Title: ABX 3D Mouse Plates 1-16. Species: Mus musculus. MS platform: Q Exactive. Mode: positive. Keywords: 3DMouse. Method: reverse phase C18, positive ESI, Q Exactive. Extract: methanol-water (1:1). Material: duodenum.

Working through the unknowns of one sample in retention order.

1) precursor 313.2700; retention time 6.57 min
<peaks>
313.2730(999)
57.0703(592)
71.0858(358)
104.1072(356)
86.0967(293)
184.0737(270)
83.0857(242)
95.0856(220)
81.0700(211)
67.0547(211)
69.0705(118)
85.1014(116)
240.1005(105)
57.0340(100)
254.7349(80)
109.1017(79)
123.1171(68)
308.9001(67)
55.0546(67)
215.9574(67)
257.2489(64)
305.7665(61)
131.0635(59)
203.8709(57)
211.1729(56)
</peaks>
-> Small ions: 109.1017 C8H13+, 104.1072 C5H14NO+, 95.0856 C7H11+, 86.0967 C5H12N+, 85.1014 C6H13+, 83.0857 C6H11+, 81.0700 C6H9+, 71.0858 C5H11+, 69.0705 C5H9+, 67.0547 C5H7+, 57.0703 C4H9+, 57.0340 C3H5O+, 55.0546 C4H7+. Often a marker: 104.1072 (choline); isomers are possible.

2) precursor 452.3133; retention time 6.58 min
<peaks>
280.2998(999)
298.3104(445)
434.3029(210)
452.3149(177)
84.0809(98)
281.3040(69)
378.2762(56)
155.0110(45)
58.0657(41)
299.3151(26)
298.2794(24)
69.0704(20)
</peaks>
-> Tentatively the lipid LPE O-17:1 (C22H46NO6P, [M+H]+).
Peak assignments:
- 58.0657 C3H8N+
- 84.0809 C5H10N+
- 155.0110 C3H8O5P+
- 280.2998 C19H38N+
- 298.3104 C19H40NO+
- 378.2762 C19H41NO4P+ (loss of C3H6O2)
- 434.3029 C22H45NO5P+ (loss of H2O)
- 452.3149 C22H47NO6P+ precursor

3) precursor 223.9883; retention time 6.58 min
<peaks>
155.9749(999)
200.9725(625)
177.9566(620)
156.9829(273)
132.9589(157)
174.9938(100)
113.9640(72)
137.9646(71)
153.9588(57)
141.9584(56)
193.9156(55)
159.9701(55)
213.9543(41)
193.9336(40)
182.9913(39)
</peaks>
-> Likely inorganic or metal-containing ion.
